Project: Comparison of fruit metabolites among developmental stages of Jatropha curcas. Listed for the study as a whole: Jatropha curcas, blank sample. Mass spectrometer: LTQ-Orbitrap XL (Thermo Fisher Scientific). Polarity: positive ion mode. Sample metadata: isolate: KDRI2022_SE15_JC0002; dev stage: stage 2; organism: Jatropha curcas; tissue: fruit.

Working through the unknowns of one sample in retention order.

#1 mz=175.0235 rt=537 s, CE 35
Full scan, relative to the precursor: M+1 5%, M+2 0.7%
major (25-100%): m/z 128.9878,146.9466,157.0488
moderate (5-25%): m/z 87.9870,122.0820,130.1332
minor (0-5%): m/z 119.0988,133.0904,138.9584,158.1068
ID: Reads as inorganic or metal-containing ion. A better scan would help confirm this. Estimated probability 0.78.

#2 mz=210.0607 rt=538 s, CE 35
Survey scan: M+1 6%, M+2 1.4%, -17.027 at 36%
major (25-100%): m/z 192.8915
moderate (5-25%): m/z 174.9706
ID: Reads as inorganic or metal-containing ion. Estimated probability 0.80.

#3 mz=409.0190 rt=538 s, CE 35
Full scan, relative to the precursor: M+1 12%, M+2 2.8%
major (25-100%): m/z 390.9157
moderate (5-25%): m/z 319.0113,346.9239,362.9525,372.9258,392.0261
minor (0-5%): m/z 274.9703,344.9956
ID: Reads as inorganic or metal-containing ion. A better scan would help confirm this. Estimated probability 0.78.

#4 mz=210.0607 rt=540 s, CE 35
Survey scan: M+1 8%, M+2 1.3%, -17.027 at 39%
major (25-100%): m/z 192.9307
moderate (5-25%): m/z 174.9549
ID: Reads as inorganic or metal-containing ion. A better scan would help confirm this. Estimated probability 0.78.

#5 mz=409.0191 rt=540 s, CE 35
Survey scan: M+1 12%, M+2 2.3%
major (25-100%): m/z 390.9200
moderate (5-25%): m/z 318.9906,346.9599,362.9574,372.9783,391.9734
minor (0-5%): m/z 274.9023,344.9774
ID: Reads as inorganic or metal-containing ion. A better scan would help confirm this. Estimated probability 0.78.

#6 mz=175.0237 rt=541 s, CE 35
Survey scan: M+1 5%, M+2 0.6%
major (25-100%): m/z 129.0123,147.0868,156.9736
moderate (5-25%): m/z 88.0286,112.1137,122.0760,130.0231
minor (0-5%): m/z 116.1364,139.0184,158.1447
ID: Reads as inorganic or metal-containing ion. A better scan would help confirm this. Estimated probability 0.78.

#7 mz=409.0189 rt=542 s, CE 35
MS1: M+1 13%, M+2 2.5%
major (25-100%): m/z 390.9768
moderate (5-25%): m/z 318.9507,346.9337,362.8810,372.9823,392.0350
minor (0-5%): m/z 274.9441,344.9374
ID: Reads as inorganic or metal-containing ion. Estimated probability 0.80.

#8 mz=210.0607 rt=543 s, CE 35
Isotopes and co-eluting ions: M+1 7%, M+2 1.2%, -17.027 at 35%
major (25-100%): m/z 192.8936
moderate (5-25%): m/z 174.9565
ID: Reads as inorganic or metal-containing ion. A better scan would help confirm this. Estimated probability 0.78.

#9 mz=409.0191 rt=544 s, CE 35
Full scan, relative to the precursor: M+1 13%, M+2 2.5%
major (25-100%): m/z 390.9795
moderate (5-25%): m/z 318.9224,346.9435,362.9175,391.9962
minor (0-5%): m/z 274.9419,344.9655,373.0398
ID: Reads as inorganic or metal-containing ion. Estimated probability 0.80.

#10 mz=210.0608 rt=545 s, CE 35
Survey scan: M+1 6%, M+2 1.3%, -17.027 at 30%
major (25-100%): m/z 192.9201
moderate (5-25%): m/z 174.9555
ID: Reads as inorganic or metal-containing ion. A better scan would help confirm this. Estimated probability 0.78.

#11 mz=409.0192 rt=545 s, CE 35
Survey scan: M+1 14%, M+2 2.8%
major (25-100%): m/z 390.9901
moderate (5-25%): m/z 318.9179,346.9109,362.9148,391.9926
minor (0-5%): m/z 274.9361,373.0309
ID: Reads as inorganic or metal-containing ion. A better scan would help confirm this. Estimated probability 0.78.

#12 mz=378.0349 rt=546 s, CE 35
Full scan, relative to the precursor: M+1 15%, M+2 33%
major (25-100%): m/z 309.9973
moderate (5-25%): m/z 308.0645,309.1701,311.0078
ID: Reads as inorganic or metal-containing ion. A better scan would help confirm this. Estimated probability 0.78.

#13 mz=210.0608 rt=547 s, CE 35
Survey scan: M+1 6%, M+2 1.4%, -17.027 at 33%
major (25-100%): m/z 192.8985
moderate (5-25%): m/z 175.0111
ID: Reads as inorganic or metal-containing ion. A better scan would help confirm this. Estimated probability 0.78.

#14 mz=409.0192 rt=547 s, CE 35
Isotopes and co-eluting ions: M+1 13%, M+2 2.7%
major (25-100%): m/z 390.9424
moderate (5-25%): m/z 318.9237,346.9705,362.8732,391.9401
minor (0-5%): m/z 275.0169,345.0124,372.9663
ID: Reads as inorganic or metal-containing ion. A better scan would help confirm this. Estimated probability 0.78.

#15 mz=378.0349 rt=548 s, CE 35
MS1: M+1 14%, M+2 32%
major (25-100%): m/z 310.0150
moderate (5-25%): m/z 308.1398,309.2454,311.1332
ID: Reads as inorganic or metal-containing ion. A better scan would help confirm this. Estimated probability 0.78.

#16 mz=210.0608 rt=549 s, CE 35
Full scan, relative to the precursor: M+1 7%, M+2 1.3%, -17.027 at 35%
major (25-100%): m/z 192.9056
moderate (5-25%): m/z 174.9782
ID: Reads as inorganic or metal-containing ion. A better scan would help confirm this. Estimated probability 0.78.

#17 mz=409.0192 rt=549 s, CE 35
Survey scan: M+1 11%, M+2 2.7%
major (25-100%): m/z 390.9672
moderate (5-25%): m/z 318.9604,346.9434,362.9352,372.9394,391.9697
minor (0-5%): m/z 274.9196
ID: Reads as inorganic or metal-containing ion. A better scan would help confirm this. Estimated probability 0.78.

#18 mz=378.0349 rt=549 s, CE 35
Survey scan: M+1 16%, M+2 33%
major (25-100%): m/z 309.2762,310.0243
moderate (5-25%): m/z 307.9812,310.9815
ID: Reads as inorganic or metal-containing ion. A better scan would help confirm this. Estimated probability 0.78.

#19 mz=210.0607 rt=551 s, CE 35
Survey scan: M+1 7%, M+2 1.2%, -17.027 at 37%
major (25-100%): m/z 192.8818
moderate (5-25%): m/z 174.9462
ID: Reads as inorganic or metal-containing ion. A better scan would help confirm this. Estimated probability 0.78.

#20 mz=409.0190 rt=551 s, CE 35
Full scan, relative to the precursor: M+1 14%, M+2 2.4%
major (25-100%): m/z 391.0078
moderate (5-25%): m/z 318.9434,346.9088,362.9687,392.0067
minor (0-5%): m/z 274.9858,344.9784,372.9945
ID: Reads as inorganic or metal-containing ion. A better scan would help confirm this. Estimated probability 0.78.

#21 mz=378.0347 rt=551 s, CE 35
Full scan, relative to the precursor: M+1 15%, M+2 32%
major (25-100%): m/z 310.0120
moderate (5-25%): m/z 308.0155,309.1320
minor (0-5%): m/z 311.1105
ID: Reads as inorganic or metal-containing ion. A better scan would help confirm this. Estimated probability 0.78.

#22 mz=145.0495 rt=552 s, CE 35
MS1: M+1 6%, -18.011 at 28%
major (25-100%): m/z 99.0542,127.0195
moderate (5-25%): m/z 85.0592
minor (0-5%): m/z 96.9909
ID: Ion formula probably C6H9O4+. A better scan would help confirm this. Some main peaks are unassigned, so the spectrum may be mixed.

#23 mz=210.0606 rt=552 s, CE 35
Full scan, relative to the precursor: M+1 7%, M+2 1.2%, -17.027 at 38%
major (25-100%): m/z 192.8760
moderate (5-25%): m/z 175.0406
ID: Reads as inorganic or metal-containing ion. A better scan would help confirm this. Estimated probability 0.78.

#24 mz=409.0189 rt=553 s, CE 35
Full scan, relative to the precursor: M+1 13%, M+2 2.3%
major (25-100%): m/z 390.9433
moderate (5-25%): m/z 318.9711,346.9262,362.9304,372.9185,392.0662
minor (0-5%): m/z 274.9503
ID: Reads as inorganic or metal-containing ion. A better scan would help confirm this. Estimated probability 0.78.

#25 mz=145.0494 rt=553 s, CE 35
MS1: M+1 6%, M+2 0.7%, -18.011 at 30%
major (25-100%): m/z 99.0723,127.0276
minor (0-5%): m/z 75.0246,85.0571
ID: Ion formula probably C6H9O4+. Some main peaks are unassigned, so the spectrum may be mixed.

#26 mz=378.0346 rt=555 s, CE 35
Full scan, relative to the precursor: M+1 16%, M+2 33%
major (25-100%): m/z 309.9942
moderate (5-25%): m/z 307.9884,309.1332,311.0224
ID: Reads as inorganic or metal-containing ion. A better scan would help confirm this. Estimated probability 0.78.

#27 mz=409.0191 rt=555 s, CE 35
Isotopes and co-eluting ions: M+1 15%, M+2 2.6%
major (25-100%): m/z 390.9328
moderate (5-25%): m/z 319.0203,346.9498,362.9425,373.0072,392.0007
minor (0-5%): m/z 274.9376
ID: Reads as inorganic or metal-containing ion. A better scan would help confirm this. Estimated probability 0.78.

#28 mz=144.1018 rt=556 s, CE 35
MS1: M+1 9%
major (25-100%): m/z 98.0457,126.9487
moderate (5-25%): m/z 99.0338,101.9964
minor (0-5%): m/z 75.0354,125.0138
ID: Ion formula probably C7H14NO2+. Some main peaks are unassigned, so the spectrum may be mixed.

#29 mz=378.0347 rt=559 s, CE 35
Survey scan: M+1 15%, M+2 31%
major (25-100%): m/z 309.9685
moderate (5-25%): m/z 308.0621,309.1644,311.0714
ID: Reads as inorganic or metal-containing ion. A better scan would help confirm this. Estimated probability 0.78.

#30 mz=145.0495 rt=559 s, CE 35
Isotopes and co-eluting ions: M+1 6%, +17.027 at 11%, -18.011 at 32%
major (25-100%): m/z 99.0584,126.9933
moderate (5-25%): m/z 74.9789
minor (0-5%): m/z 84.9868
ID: Ion formula probably C6H9O4+. A better scan would help confirm this. Some main peaks are unassigned, so the spectrum may be mixed.

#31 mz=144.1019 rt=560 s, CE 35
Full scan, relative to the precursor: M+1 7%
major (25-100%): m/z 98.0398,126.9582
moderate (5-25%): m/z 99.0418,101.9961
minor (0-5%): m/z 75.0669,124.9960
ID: Ion formula C7H14NO2+; adduct and structure open. Some main peaks are unassigned, so the spectrum may be mixed.

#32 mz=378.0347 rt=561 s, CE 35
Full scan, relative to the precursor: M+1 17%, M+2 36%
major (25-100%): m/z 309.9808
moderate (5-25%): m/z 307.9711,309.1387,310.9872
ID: Reads as inorganic or metal-containing ion. Estimated probability 0.80.

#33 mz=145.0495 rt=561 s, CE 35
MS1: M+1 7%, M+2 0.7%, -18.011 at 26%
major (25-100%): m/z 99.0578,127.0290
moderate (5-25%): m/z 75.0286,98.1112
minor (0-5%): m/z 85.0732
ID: Ion formula probably C6H9O4+. A better scan would help confirm this. Some main peaks are unassigned, so the spectrum may be mixed.

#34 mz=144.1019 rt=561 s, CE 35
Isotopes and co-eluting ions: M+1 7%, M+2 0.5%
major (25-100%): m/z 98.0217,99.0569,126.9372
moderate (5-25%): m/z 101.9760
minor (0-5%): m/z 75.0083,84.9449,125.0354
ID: Ion formula probably C7H14NO2+. Some main peaks are unassigned, so the spectrum may be mixed.
